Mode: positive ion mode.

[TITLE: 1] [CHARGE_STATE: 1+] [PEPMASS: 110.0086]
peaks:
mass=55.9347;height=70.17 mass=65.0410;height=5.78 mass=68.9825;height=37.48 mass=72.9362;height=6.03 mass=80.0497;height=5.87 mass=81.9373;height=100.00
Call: Reads as inorganic or metal-containing ion. (p = 0.80).

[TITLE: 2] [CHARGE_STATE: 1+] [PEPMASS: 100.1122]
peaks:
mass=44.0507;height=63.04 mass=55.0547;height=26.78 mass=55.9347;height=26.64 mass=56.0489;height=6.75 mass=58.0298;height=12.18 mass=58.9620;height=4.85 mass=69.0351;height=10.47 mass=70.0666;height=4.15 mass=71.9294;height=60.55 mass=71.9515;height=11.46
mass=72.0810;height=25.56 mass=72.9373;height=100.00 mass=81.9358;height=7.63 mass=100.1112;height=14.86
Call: C6H14N+; most likely C6H13N as [M+H]+. No structure assigned. Some main peaks are unassigned, so the spectrum may be mixed.

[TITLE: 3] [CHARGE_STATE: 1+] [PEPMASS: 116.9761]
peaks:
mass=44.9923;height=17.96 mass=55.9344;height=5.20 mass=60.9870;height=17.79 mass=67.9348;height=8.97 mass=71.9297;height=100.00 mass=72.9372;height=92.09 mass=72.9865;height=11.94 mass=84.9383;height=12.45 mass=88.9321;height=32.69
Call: Reads as inorganic or metal-containing ion. (p = 0.80).

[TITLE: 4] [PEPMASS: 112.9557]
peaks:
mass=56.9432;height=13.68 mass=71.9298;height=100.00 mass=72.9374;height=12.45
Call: Reads as inorganic or metal-containing ion. (p = 0.80).

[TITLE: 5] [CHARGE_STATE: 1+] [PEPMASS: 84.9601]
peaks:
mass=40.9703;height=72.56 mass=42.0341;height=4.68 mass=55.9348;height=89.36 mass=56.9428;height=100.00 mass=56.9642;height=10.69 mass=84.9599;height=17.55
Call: Reads as inorganic or metal-containing ion. (p = 0.80).

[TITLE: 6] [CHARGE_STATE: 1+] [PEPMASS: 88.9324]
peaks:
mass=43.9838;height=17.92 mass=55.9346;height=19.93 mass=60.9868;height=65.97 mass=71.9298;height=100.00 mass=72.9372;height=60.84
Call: Reads as inorganic or metal-containing ion. (p = 0.80).

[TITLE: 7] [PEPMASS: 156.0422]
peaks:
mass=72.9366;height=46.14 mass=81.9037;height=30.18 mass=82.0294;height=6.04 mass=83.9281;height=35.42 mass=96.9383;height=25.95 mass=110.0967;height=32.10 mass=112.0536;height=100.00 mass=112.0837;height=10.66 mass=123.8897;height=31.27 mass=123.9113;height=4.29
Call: Best ion formula, uncertain: C3H11NO4P+. A better scan would help confirm this. Some main peaks are unassigned, so the spectrum may be mixed.

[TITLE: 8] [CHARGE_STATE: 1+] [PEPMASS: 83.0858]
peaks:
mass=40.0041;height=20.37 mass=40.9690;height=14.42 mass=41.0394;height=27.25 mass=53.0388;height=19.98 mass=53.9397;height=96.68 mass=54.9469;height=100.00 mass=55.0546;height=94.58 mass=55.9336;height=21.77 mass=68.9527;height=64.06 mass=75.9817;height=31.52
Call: Best ion formula, uncertain: C6H11+. This spectrum alone may not be enough to confirm it. Some main peaks are unassigned, so the spectrum may be mixed.

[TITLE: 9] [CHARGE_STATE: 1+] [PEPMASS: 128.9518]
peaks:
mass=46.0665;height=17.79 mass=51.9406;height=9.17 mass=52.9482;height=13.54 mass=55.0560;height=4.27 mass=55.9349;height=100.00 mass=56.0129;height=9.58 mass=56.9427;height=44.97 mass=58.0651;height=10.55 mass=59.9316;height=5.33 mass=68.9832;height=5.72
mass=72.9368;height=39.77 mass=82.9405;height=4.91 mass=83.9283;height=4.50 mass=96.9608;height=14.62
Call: Reads as inorganic or metal-containing ion. (p = 0.80).

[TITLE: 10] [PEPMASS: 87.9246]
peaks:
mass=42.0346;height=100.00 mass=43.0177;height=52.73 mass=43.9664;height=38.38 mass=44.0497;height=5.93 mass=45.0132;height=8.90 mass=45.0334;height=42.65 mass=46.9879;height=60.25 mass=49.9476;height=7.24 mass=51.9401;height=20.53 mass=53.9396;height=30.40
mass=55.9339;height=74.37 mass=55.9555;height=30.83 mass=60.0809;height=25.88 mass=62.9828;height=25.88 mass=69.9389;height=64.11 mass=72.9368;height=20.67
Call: Reads as inorganic or metal-containing ion. (p = 0.65).

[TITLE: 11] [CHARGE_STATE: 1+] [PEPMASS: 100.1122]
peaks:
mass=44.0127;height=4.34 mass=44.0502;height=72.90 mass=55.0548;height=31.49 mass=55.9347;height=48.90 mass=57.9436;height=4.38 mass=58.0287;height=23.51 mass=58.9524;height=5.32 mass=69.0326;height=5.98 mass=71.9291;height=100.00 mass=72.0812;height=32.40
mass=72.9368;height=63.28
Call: C6H14N+; most likely C6H13N as [M+H]+. No structure assigned. Some main peaks are unassigned, so the spectrum may be mixed.

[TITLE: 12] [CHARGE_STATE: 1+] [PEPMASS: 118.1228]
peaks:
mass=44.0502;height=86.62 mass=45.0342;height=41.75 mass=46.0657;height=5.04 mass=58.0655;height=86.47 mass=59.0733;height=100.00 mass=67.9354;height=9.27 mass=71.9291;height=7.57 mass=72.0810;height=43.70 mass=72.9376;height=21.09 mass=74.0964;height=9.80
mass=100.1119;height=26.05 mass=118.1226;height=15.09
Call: Likely N,N-Diethylethanolamine, CCN(CC)CCO (C6H15NO, [M+H]+). (p = 0.80).
Fragment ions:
- 44.0502: C2H6N+ (loss of C4H10O)
- 45.0342: C2H5O+ (loss of C4H11N)
- 46.0657: C2H8N+ (loss of C4H8O)
- 58.0655: C3H8N+ (loss of C3H8O)
- 72.0810: C4H10N+ (loss of C2H6O)
- 74.0964: C4H12N+ (loss of C2H4O)
- 100.1119: C6H14N+ (loss of H2O)
- 118.1226: precursor
Possible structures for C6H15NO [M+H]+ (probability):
- N,N-Diethylethanolamine, CCN(CC)CCO: 80%
- something else: 20%

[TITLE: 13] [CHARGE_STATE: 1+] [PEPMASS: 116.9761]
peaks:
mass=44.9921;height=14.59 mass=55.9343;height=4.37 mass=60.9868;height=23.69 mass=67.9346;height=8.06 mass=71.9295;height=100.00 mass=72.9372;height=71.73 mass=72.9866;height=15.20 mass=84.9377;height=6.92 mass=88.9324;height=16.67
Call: Reads as inorganic or metal-containing ion. (p = 0.80).

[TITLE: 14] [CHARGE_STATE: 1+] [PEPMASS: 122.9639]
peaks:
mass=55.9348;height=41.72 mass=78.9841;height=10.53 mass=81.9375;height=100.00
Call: Reads as inorganic or metal-containing ion. (p = 0.80).

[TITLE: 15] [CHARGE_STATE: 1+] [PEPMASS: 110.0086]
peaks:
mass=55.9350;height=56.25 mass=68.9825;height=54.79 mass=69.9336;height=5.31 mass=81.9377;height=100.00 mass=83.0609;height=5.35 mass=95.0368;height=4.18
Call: Reads as inorganic or metal-containing ion. (p = 0.80).

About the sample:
Organism: Homo sapiens
MS platform: 6545 Q-TOF LC/MS
Study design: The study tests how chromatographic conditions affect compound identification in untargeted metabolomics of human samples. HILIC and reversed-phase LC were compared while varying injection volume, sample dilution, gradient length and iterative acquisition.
Dose: 20 uL injection
Dataset: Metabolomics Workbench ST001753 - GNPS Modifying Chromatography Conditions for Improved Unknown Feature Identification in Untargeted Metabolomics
